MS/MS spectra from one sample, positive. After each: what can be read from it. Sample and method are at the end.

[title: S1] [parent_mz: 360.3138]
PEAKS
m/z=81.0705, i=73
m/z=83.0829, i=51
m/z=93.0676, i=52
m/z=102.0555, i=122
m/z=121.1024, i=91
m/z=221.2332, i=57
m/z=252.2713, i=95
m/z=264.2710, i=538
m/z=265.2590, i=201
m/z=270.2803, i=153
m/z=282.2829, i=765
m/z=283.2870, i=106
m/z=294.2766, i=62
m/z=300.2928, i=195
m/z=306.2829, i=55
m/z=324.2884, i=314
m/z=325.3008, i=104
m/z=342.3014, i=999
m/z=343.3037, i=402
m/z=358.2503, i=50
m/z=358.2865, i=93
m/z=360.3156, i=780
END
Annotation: Precursor loses H2O to 342.3014, 2 H2O to 324.2884, C2H4O2 to 300.2928. Small ions: 121.1024 C9H13+, 102.0555 C4H8NO2+, 81.0705 C6H9+. No formula scored well. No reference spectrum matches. RT 462 s.

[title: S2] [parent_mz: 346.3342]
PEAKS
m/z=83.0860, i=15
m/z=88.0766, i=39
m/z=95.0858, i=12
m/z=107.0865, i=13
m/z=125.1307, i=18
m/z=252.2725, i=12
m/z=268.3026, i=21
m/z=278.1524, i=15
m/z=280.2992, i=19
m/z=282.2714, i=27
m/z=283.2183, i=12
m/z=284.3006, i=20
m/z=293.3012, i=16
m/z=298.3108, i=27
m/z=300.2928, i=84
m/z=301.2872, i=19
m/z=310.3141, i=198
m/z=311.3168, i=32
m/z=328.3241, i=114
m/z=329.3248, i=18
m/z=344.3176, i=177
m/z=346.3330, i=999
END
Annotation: Likely formula C20H43NO3 ([M+H]+, ion C20H44NO3+). RT 454 s.

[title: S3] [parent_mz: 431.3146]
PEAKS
m/z=88.0407, i=101, annotation=C3H6NO2+
m/z=106.0509, i=365, annotation=C3H8NO3+
m/z=145.0623, i=226, annotation=C5H9N2O3+
m/z=147.1202, i=101
m/z=149.1309, i=104, annotation=C11H17+
m/z=163.0728, i=335, annotation=C5H11N2O4+
m/z=203.1059, i=85, annotation=C13H15O2+
m/z=233.1625, i=101
m/z=251.2455, i=120, annotation=C16H31N2+
m/z=280.2687, i=229
m/z=300.2959, i=94
m/z=308.2658, i=113
m/z=319.2433, i=97
m/z=326.2680, i=999, annotation=C19H36NO3+
m/z=327.2766, i=436
m/z=329.2998, i=94
m/z=393.3121, i=118
m/z=413.3078, i=898
m/z=415.3252, i=104
m/z=429.2620, i=349
m/z=429.3197, i=139
m/z=431.3119, i=288, annotation=precursor
END
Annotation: Best ion formula, uncertain: C22H43N2O6+. This scan alone may not settle the call. RT 460 s.

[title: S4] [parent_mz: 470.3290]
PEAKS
m/z=81.0685, i=38
m/z=83.0473, i=32
m/z=85.0284, i=217, annotation=C4H5O2+
m/z=91.0542, i=31, annotation=C7H7+
m/z=101.0607, i=29, annotation=C5H9O2+
m/z=117.0719, i=40
m/z=135.1188, i=31
m/z=183.0646, i=58
m/z=185.1306, i=31
m/z=313.2693, i=46
m/z=327.2886, i=34, annotation=C20H39O3+
m/z=355.2910, i=34
m/z=383.3351, i=31
m/z=411.0681, i=28
m/z=411.2499, i=60, annotation=C24H36NaO4+ (loss of C3H9N)
m/z=450.2936, i=28
m/z=451.2832, i=29
m/z=453.3353, i=37
m/z=467.2391, i=39
m/z=468.3066, i=30
m/z=468.3710, i=96
m/z=470.3261, i=999, annotation=precursor
END
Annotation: Tentatively the lipid CAR 20:4 (C27H45NO4, [M+Na]+). Another ion of the same compound would help confirm this. RT 461 s.

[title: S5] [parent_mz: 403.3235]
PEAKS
m/z=81.0687, i=60, annotation=C6H9+
m/z=111.1177, i=54, annotation=C8H15+
m/z=121.1042, i=69
m/z=125.0056, i=46
m/z=129.1015, i=46
m/z=147.1201, i=83
m/z=149.1386, i=89
m/z=161.1373, i=104
m/z=175.1481, i=86, annotation=C13H19+
m/z=176.1286, i=61
m/z=189.1741, i=58
m/z=197.1545, i=57, annotation=C12H21O2+
m/z=221.1576, i=46
m/z=243.2147, i=58
m/z=249.1855, i=63, annotation=C16H25O2+
m/z=261.1844, i=50, annotation=C17H25O2+
m/z=321.2614, i=63
m/z=339.2679, i=77, annotation=C24H35O+ (loss of C2H8O2)
m/z=366.2969, i=43
m/z=385.3126, i=999, annotation=C26H41O2+ (loss of H2O)
m/z=386.3165, i=254
m/z=401.3400, i=50
END
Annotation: [M+H-H2O]+ of C26H44O4; a weak lead is CCOC(=O)CCC(C)C1CCC2C3CC(O)C4CC(O)CCC4(C)C3CCC12C or something close to it. RT 462 s.
Candidates, with the chance of each: CCOC(=O)CCC(C)C1CCC2C3CC(O)C4CC(O)CCC4(C)C3CCC12C as [M+H-H2O]+ 0.25; CCOC(=O)CCC(C)C1CCC2C3CC=C4CC(O)CCC4(C)C3CCC12C as [M+H]+ 0.16; CCOC(=O)CCC(C)C1CCC2C3C(O)CC4CC(O)CCC4(C)C3CCC12C as [M+H-H2O]+ 0.12; CCOC(=O)CCC(C)C1CCC2C3CCC4CC(O)CCC4(C)C3CC(O)C12C as [M+H-H2O]+ 0.06; none of these 0.41

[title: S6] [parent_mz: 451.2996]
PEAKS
m/z=81.0682, i=88, annotation=C6H9+
m/z=97.0994, i=46, annotation=C7H13+
m/z=109.1000, i=46, annotation=C8H13+
m/z=116.0178, i=41, annotation=C4H6NOS+
m/z=119.0856, i=39
m/z=131.0885, i=36
m/z=135.1216, i=105
m/z=142.0301, i=43
m/z=149.1397, i=51
m/z=162.0248, i=116
m/z=179.0504, i=439
m/z=216.0676, i=70
m/z=273.2596, i=44
m/z=282.2786, i=116, annotation=C18H36NO+
m/z=313.2775, i=999
m/z=314.2790, i=138
m/z=393.2495, i=69, annotation=C23H37O3S+ (loss of C2H6N2)
m/z=397.3120, i=37
m/z=417.2943, i=47
m/z=436.2846, i=333
m/z=449.2798, i=47
m/z=451.2995, i=96, annotation=precursor
END
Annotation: Best ion formula, uncertain: C25H43N2O3S+. This scan alone may not settle the call. RT 452 s.
Candidates for C25H42N2O3S [M+H]+, with the chance of each: S-[(2E,6E,10E)-geranylgeranyl]-cysteinylglycine, CC(C)=CCCC(C)=CCCC(C)=CCCC(C)=CCSCC(N)C(=O)NCC(=O)O 0.27; none of these 0.73

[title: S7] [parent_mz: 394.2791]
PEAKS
m/z=81.0692, i=588, annotation=C6H9+
m/z=93.0702, i=72, annotation=C7H9+
m/z=95.0857, i=295, annotation=C7H11+
m/z=107.0855, i=103, annotation=C8H11+
m/z=109.1016, i=418, annotation=C8H13+
m/z=121.1028, i=266, annotation=C9H13+
m/z=122.0286, i=999, annotation=C3H8NO2S+
m/z=123.1179, i=338, annotation=C9H15+
m/z=133.1032, i=69, annotation=C7H17S+
m/z=135.1179, i=359, annotation=C10H15+
m/z=137.1340, i=219, annotation=C10H17+
m/z=147.1167, i=94, annotation=C11H15+
m/z=149.1326, i=374, annotation=C11H17+
m/z=161.1366, i=110, annotation=C9H21S+
m/z=163.1514, i=284
m/z=177.1660, i=131
m/z=191.1817, i=151
m/z=203.1805, i=100
m/z=205.1970, i=164, annotation=C15H25+
m/z=217.1963, i=160
m/z=273.2597, i=436
m/z=394.2787, i=372, annotation=precursor
END
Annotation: Tentatively S-geranylgeranyl-cysteine, CC(C)=CCCC(C)=CCCC(C)=CCCC(C)=CCSCC(N)C(=O)O (C23H39NO2S, [M+H]+). RT 462 s.
Candidates for C23H39NO2S [M+H]+, with the chance of each: S-geranylgeranyl-cysteine, CC(C)=CCCC(C)=CCCC(C)=CCCC(C)=CCSCC(N)C(=O)O 0.56; CC(C)=CCCC(C)=CCC(C=C(C)CCC=C(C)C)SCC(N)C(=O)O 0.06; CC(C)=CCCC(C)=CCCC(C)=CCCC(C)=CCNC(CS)C(=O)O 0.05; CC(C)=CCCC(C)=CCCC(C)=CCCC(C)=CCOC(=O)C(N)CS 0.03; none of these 0.30

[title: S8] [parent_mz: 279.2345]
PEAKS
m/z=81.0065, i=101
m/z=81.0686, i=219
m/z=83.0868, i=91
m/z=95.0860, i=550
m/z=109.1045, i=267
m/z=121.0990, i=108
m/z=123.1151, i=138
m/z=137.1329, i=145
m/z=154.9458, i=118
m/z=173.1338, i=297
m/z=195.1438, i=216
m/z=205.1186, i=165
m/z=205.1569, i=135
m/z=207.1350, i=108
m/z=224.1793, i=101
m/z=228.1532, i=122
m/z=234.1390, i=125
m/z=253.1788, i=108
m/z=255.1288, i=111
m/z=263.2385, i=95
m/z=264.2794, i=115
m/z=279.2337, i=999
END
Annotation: Best ion formula, uncertain: C18H31O2+. RT 457 s.

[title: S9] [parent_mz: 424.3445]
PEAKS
m/z=85.0287, i=179, annotation=C4H5O2+
m/z=85.0625, i=16
m/z=95.0864, i=36, annotation=C7H11+
m/z=97.1001, i=40, annotation=C7H13+
m/z=107.0859, i=16, annotation=C8H11+
m/z=135.1177, i=18, annotation=C10H15+
m/z=137.1331, i=30, annotation=C10H17+
m/z=140.0815, i=16
m/z=144.1045, i=28
m/z=149.0969, i=29, annotation=C10H13O+
m/z=151.1187, i=24
m/z=163.1238, i=21
m/z=167.1442, i=15, annotation=C11H19O+
m/z=209.1311, i=36, annotation=C16H17+
m/z=219.1156, i=17
m/z=266.1644, i=18
m/z=283.2040, i=17
m/z=391.2116, i=16
m/z=405.3451, i=37
m/z=406.2597, i=19
m/z=409.2417, i=20
m/z=424.3442, i=999, annotation=precursor
END
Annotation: Best ion formula, uncertain: C25H46NO4+. Class: Fatty Acyls. RT 462 s.

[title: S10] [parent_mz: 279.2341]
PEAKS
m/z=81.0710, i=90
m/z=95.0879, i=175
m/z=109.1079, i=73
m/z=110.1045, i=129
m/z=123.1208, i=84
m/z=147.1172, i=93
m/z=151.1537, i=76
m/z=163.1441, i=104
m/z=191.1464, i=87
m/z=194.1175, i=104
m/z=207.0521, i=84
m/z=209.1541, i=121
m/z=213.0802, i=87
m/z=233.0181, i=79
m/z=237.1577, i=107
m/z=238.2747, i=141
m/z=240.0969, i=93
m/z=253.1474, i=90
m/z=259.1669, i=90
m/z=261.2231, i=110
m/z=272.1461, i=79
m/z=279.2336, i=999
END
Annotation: Best ion formula, uncertain: C18H31O2+. RT 459 s.

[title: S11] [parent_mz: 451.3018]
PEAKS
m/z=76.0216, i=33
m/z=81.0677, i=73
m/z=95.0833, i=30
m/z=109.1025, i=47, annotation=C8H13+
m/z=119.0879, i=28
m/z=123.1208, i=31
m/z=144.0133, i=31
m/z=155.0123, i=54
m/z=162.0223, i=142, annotation=C5H8NO3S+
m/z=163.1499, i=30
m/z=173.0231, i=29
m/z=179.0512, i=297, annotation=C10H11OS+
m/z=198.0572, i=25
m/z=282.2832, i=94
m/z=313.2764, i=999
m/z=314.2777, i=129
m/z=341.2892, i=35
m/z=393.2437, i=72, annotation=C23H37O3S+ (loss of C2H6N2)
m/z=436.2820, i=210
m/z=437.2942, i=55
m/z=449.3307, i=41
m/z=451.2984, i=64, annotation=precursor
END
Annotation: Best ion formula, uncertain: C25H43N2O3S+. This scan alone may not settle the call. RT 451 s.
Candidates for C25H42N2O3S [M+H]+, with the chance of each: S-[(2E,6E,10E)-geranylgeranyl]-cysteinylglycine, CC(C)=CCCC(C)=CCCC(C)=CCCC(C)=CCSCC(N)C(=O)NCC(=O)O 0.27; none of these 0.73

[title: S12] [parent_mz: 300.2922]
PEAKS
m/z=86.0965, i=9, annotation=C5H12N+
m/z=95.0832, i=14
m/z=97.0661, i=9, annotation=C6H9O+
m/z=97.1013, i=25, annotation=C7H13+
m/z=108.8471, i=13
m/z=109.1043, i=11
m/z=114.9746, i=10
m/z=123.1177, i=14, annotation=C9H15+
m/z=124.9775, i=9
m/z=166.1591, i=9
m/z=219.2023, i=13
m/z=252.2669, i=10, annotation=C17H34N+ (loss of CH4O2)
m/z=253.2735, i=12
m/z=254.2834, i=48, annotation=C17H36N+ (loss of CH2O2)
m/z=255.1732, i=9
m/z=257.2392, i=9
m/z=270.2812, i=118, annotation=C17H36NO+ (loss of CH2O)
m/z=271.2870, i=20
m/z=282.2807, i=128, annotation=C18H36NO+ (loss of H2O)
m/z=283.2912, i=25
m/z=284.2995, i=10
m/z=300.2918, i=999, annotation=precursor
END
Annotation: Likely formula C18H37NO2 ([M+H]+, ion C18H38NO2+). RT 453 s.

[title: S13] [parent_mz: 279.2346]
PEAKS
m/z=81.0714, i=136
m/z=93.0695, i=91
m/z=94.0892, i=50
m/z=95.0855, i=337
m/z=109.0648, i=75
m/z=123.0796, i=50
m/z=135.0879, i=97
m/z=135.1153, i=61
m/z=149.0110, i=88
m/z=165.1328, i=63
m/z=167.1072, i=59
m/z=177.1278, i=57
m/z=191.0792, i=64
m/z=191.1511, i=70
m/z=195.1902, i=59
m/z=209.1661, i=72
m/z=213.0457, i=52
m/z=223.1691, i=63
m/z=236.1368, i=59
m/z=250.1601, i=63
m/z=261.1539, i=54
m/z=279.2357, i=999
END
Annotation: Precursor loses C4H8 to 223.1691. Small ions: 81.0714 C6H9+. Tentative formulas, best first: C18H31O2+ 0.18. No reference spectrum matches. RT 456 s.

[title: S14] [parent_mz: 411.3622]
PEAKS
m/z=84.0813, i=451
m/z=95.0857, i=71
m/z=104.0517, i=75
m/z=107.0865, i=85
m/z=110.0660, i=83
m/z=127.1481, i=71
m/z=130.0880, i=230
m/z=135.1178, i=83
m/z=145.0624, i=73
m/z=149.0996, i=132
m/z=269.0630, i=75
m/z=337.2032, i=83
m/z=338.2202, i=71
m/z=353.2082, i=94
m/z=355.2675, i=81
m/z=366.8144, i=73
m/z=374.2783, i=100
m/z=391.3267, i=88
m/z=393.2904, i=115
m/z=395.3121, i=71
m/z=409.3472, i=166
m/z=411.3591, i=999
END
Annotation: Composition C24H47N2O3+; not identified further. This scan alone may not settle the call. RT 459 s.

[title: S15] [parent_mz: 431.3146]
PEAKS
m/z=81.0695, i=85, annotation=C6H9+
m/z=100.0398, i=53, annotation=C4H6NO2+
m/z=106.0510, i=169, annotation=C3H8NO3+
m/z=116.0324, i=84, annotation=C4H6NO3+
m/z=123.1166, i=59, annotation=C9H15+
m/z=145.0622, i=298, annotation=C5H9N2O3+
m/z=163.0725, i=102, annotation=C5H11N2O4+
m/z=203.1805, i=53, annotation=C15H23+
m/z=251.2377, i=80, annotation=C17H31O+
m/z=280.2702, i=134
m/z=326.2706, i=999, annotation=C19H36NO3+
m/z=327.2746, i=191
m/z=379.3257, i=53
m/z=396.2870, i=81
m/z=397.2977, i=85
m/z=398.3257, i=53
m/z=413.3025, i=537, annotation=C22H41N2O5+ (loss of H2O)
m/z=414.3141, i=113
m/z=415.3114, i=117
m/z=429.2585, i=164
m/z=429.3099, i=63
m/z=431.3084, i=188, annotation=precursor
END
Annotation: Best ion formula, uncertain: C22H43N2O6+. This scan alone may not settle the call. RT 458 s.

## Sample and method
Source: Mus musculus
Instrument: maXis
Preparation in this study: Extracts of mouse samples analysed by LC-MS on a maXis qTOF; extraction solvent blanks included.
Model: MUP-uPA
Genotype: Cd8a knockout
Data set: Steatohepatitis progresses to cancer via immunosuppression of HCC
Tags: HCC, NAFLD, NASH
